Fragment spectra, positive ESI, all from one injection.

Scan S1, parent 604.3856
87.0443 ... 33% <C4H7O2+> | 121.0648 ... 16% <C8H9O+> | 163.0758 ... 14% <C10H11O2+> | 177.1277 ... 100% <C12H17O+> | 207.1019 ... 64% <C12H15O3+> | 219.1389 ... 8% <C14H19O2+> | 263.1642 ... 70% <C16H23O3+>
[M+NH4]+ of C34H50O8, probably Cc1cc(CCC(=O)OCCOCCOCCOC(=O)CCc2cc(C)c(O)c(C(C)(C)C)c2)cc(C(C)(C)C)c1O. (p = 0.85). RT 456 s.
Structure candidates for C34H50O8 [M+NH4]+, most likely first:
Cc1cc(CCC(=O)OCCOCCOCCOC(=O)CCc2cc(C)c(O)c(C(C)(C)C)c2)cc(C(C)(C)C)c1O 85%
something else 15%

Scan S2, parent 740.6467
81.0701 ... 29% <C6H9+> | 83.0858 ... 21% <C6H11+> | 85.1011 ... 5% <C6H13+> | 87.0441 ... 7% <C4H7O2+> | 91.9134 ... 4% | 95.0857 ... 41% <C7H11+> | 97.1016 ... 6% <C7H13+> | 99.0804 ... 9% <C6H11O+> | 109.1013 ... 59% <C8H13+> | 115.0753 ... 5% <C6H11O2+> | 117.0912 ... 8% <C6H13O2+> | 119.0865 ... 4% | 123.1164 ... 7% <C9H15+> | 127.1114 ... 4% <C8H15O+> | 137.1325 ... 5% <C10H17+> | 155.9213 ... 4% | 157.1227 ... 5% <C9H17O2+> | 173.1167 ... 9% <C9H17O3+> | 194.1348 ... 4% | 239.2367 ... 4% | 309.2802 ... 9% <C20H37O2+> | 453.3567 ... 6% <C27H49O5+> | 467.3728 ... 100% <C28H51O5+> | 551.5035 ... 50% <C35H67O4+> | 715.9717 ... 5%
Best ion formula, uncertain: C44H86NO7+. RT 451 s.

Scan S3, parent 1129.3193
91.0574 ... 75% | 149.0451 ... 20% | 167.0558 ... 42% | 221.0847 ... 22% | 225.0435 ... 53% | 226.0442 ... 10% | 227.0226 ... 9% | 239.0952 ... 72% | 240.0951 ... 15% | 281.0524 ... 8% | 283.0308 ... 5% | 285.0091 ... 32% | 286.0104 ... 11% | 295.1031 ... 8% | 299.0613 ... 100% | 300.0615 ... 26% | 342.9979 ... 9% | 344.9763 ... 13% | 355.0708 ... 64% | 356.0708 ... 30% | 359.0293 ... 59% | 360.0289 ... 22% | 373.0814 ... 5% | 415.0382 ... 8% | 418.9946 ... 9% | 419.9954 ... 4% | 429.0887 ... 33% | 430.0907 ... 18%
Reads as siloxane background ion. (p = 0.95). RT 453 s.

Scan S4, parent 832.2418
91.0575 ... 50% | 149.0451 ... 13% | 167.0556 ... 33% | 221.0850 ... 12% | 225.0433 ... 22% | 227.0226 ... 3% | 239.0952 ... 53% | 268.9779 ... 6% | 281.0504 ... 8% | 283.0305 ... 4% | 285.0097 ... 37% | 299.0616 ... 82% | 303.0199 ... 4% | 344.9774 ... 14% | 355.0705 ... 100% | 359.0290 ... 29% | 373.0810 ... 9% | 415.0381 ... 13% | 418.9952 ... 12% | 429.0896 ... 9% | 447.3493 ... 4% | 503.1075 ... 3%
Reads as siloxane background ion. (p = 0.95). RT 454 s.

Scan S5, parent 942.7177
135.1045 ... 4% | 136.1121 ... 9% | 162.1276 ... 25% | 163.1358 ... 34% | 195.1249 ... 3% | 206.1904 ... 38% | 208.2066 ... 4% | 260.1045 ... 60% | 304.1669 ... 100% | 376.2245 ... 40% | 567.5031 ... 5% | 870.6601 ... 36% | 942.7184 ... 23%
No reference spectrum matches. Formula: undetermined. Fragments with one fitting formula: 162.1276 C11H16N+, 136.1121 C9H14N+. RT 454 s.

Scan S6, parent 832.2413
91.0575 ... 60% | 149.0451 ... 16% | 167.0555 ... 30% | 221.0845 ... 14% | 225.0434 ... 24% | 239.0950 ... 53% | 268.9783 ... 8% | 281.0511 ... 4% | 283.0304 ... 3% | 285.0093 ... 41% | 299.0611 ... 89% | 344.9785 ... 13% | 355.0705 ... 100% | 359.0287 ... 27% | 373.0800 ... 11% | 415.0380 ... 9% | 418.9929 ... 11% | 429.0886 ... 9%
Reads as siloxane background ion. (p = 0.95). RT 448 s.

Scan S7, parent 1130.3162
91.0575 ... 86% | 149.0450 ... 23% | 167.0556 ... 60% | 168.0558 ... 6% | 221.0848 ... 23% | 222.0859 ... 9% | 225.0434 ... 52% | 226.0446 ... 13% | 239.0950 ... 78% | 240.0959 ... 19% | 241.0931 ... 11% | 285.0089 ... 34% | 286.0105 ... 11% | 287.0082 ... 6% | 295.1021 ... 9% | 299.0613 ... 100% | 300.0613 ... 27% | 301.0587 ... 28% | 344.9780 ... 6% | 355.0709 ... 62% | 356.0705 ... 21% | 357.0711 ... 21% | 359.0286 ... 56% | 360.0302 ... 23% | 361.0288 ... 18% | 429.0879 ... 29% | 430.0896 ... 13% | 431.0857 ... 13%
Reads as siloxane background ion. (p = 0.95). RT 450 s.

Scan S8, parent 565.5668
214.8896 ... 22% | 281.2949 ... 29% <C18H37N2+> | 282.2789 ... 100% <C18H36NO+> | 299.3050 ... 23% <C18H39N2O+> | 309.3259 ... 26% <C20H41N2+> | 310.3098 ... 98% <C20H40NO+> | 327.3363 ... 22% <C20H43N2O+>
Likely N-[2-(hexadecanoylamino)ethyl]octadecanamide, CCCCCCCCCCCCCCCCCC(=O)NCCNC(=O)CCCCCCCCCCCCCCC or a close isomer (C36H72N2O2, [M+H]+). (p = 0.73). RT 451 s.
Structure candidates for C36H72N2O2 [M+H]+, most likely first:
N-[2-(hexadecanoylamino)ethyl]octadecanamide, CCCCCCCCCCCCCCCCCC(=O)NCCNC(=O)CCCCCCCCCCCCCCC 73%
something else 27%

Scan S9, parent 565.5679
214.8898 ... 30% | 281.2952 ... 28% <C18H37N2+> | 282.2789 ... 94% <C18H36NO+> | 299.3052 ... 21% <C18H39N2O+> | 309.3261 ... 33% <C20H41N2+> | 310.3100 ... 100% <C20H40NO+> | 327.3369 ... 24% <C20H43N2O+>
Likely N-[2-(hexadecanoylamino)ethyl]octadecanamide, CCCCCCCCCCCCCCCCCC(=O)NCCNC(=O)CCCCCCCCCCCCCCC or a close isomer (C36H72N2O2, [M+H]+). (p = 0.73). RT 453 s.
Structure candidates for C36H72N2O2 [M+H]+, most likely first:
N-[2-(hexadecanoylamino)ethyl]octadecanamide, CCCCCCCCCCCCCCCCCC(=O)NCCNC(=O)CCCCCCCCCCCCCCC 73%
something else 27%

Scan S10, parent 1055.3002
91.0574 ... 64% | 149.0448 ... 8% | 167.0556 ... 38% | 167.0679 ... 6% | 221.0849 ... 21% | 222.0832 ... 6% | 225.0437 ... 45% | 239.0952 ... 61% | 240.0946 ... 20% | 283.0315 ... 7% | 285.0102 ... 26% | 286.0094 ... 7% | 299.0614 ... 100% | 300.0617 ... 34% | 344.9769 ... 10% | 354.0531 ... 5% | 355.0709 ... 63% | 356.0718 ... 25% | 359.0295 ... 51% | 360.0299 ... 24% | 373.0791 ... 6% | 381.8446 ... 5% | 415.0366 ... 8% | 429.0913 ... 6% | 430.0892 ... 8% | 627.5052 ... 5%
Reads as siloxane background ion. (p = 0.95). RT 455 s.

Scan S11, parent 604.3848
87.0442 ... 37% <C4H7O2+> | 121.0648 ... 15% <C8H9O+> | 163.0757 ... 13% <C10H11O2+> | 177.1275 ... 100% <C12H17O+> | 207.1018 ... 65% <C12H15O3+> | 219.1382 ... 9% <C14H19O2+> | 263.1640 ... 81% <C16H23O3+> | 475.2339 ... 5% <C26H35O8+>
[M+NH4]+ of C34H50O8, probably Cc1cc(CCC(=O)OCCOCCOCCOC(=O)CCc2cc(C)c(O)c(C(C)(C)C)c2)cc(C(C)(C)C)c1O. (p = 0.85). RT 449 s.
Structure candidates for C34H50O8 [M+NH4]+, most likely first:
Cc1cc(CCC(=O)OCCOCCOCCOC(=O)CCc2cc(C)c(O)c(C(C)(C)C)c2)cc(C(C)(C)C)c1O 85%
something else 15%

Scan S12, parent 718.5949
81.0700 ... 21% <C6H9+> | 83.0857 ... 22% <C6H11+> | 85.1013 ... 20% <C6H13+> | 91.0544 ... 77% <C7H7+> | 95.0855 ... 36% <C7H11+> | 97.1011 ... 18% <C7H13+> | 99.0805 ... 5% <C6H11O+> | 109.1014 ... 19% <C8H13+> | 123.1166 ... 16% <C9H15+> | 137.1336 ... 5% <C10H17+> | 272.1996 ... 5% <C18H26NO+> | 311.2932 ... 24% <C20H39O2+> | 417.3006 ... 29% <C26H41O4+> | 431.3161 ... 54% <C27H43O4+> | 445.3315 ... 57% <C28H45O4+> | 459.3461 ... 17% <C29H47O4+> | 565.5206 ... 100% <C36H69O4+> | 599.6220 ... 5% | 661.5529 ... 5%
Tentatively (2-hexadecanoyloxy-3-octadecanoyloxypropyl) benzoate, CCCCCCCCCCCCCCCCCC(=O)OCC(COC(=O)c1ccccc1)OC(=O)CCCCCCCCCCCCCCC or a related isomer (C44H76O6, [M+NH4]+). (p = 0.51). RT 450 s.

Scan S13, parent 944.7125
83.0493 ... 21% <C5H7O+> | 85.1014 ... 49% <C6H13+> | 95.0856 ... 4% | 113.0963 ... 61% <C7H13O+> | 142.8959 ... 3% | 162.1280 ... 4% | 163.1479 ... 5% <C12H19+> | 183.1383 ... 7% <C11H19O2+> | 204.1756 ... 4% <C14H22N+> | 206.1901 ... 7% <C14H24N+> | 207.1934 ... 4% | 260.1052 ... 4% | 291.0343 ... 3% | 304.1670 ... 30% <C18H24O4+•> | 305.1710 ... 8% | 327.2527 ... 18% <C19H35O4+> | 343.2508 ... 6% | 376.2251 ... 4% | 397.9179 ... 4% | 455.3367 ... 59% <C26H47O6+> | 567.4974 ... 13% <C35H67O5+> | 685.4926 ... 4% | 689.4314 ... 5% | 718.3115 ... 4% | 797.5768 ... 100% <C45H81O11+> | 872.6722 ... 6%
Best ion formula, uncertain: C52H98NO13+. (p = 0.61). RT 456 s.
Structure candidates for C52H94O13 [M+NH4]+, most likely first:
CCCCCCC(=O)OCC(COCC(COC(=O)CCCCCC)(COC(=O)CCCCCC)COC(=O)CCCCCC)(COC(=O)CCCCCC)COC(=O)CCCCCC 13%
something else 87%

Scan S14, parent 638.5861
83.0858 ... 4% | 85.1014 ... 3% | 95.0857 ... 3% | 133.1015 ... 7% <C10H13+> | 137.0602 ... 4% <C8H9O2+> | 151.1123 ... 4% <C10H15O+> | 153.0551 ... 5% | 165.0549 ... 15% | 175.1123 ... 6% <C12H15O+> | 179.1068 ... 7% <C11H15O2+> | 183.0665 ... 4% | 193.1225 ... 40% <C12H17O2+> | 221.1175 ... 32% | 225.1136 ... 4% | 239.1282 ... 16% | 249.1854 ... 12% <C16H25O2+> | 267.1962 ... 6% | 277.1805 ... 6% | 283.2631 ... 100% <C18H35O2+> | 295.1895 ... 6% | 310.3115 ... 4% <C20H40NO+> | 311.2941 ... 86% <C20H39O2+> | 491.4092 ... 8% | 519.4781 ... 17% <C37H61N+•> | 547.4711 ... 9%
Best ion formula, uncertain: C43H76NO2+. This scan alone may not settle the call. (p = 0.61). RT 454 s.

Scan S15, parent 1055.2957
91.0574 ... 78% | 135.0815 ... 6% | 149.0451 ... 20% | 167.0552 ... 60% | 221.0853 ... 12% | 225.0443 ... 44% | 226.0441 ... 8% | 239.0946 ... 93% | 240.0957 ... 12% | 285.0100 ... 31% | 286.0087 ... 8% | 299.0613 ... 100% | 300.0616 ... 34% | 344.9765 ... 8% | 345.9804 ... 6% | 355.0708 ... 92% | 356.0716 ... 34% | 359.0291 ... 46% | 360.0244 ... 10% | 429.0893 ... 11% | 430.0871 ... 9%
Reads as siloxane background ion. (p = 0.95). RT 455 s.

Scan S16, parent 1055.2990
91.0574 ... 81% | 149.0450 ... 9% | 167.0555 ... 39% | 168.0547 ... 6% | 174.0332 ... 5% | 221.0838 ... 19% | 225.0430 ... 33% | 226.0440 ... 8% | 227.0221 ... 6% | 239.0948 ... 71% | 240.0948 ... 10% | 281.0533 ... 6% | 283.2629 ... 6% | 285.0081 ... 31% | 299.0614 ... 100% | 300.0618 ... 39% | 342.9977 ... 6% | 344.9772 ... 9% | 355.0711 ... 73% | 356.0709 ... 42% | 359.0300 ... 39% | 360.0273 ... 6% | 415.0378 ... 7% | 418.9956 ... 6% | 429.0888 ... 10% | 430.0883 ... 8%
Reads as siloxane background ion. (p = 0.95). RT 448 s.

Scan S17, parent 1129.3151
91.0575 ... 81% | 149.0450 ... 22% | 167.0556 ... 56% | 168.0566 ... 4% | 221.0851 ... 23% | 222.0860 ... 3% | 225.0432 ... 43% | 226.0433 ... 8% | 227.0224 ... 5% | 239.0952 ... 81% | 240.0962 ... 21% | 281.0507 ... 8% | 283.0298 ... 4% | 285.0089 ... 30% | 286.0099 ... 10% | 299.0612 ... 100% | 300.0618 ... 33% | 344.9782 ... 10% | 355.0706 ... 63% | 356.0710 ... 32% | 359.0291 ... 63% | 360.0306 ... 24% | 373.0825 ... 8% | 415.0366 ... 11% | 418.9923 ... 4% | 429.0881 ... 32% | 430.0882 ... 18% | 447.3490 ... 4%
Reads as siloxane background ion. (p = 0.95). RT 454 s.

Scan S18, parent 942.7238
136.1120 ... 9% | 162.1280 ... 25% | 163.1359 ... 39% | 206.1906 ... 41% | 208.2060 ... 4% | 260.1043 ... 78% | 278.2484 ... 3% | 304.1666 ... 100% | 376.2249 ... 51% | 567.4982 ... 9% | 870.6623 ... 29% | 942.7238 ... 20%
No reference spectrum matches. Formula: undetermined. Fragments with one fitting formula: 162.1280 C11H16N+, 136.1120 C9H14N+. RT 452 s.

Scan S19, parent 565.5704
214.8900 ... 27% | 281.2950 ... 28% <C18H37N2+> | 282.2791 ... 100% <C18H36NO+> | 299.3055 ... 25% <C18H39N2O+> | 309.3256 ... 28% <C20H41N2+> | 310.3101 ... 95% <C20H40NO+> | 327.3382 ... 20% <C20H43N2O+>
Likely N-[2-(hexadecanoylamino)ethyl]octadecanamide, CCCCCCCCCCCCCCCCCC(=O)NCCNC(=O)CCCCCCCCCCCCCCC or a close isomer (C36H72N2O2, [M+H]+). Class: Fatty Acyls. (p = 0.73). RT 453 s.
Structure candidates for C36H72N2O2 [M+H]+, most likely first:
N-[2-(hexadecanoylamino)ethyl]octadecanamide, CCCCCCCCCCCCCCCCCC(=O)NCCNC(=O)CCCCCCCCCCCCCCC 73%
something else 27%

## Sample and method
Instrument: Q-Exactive
Study design: Non-targeted MS/MS profiling of extracts from Amycolatopsis cell cultures, with blank runs included.
Run type: blank
Method: Q-Exactive LC-MS/MS
Dataset: Amycolatopsis Extracts
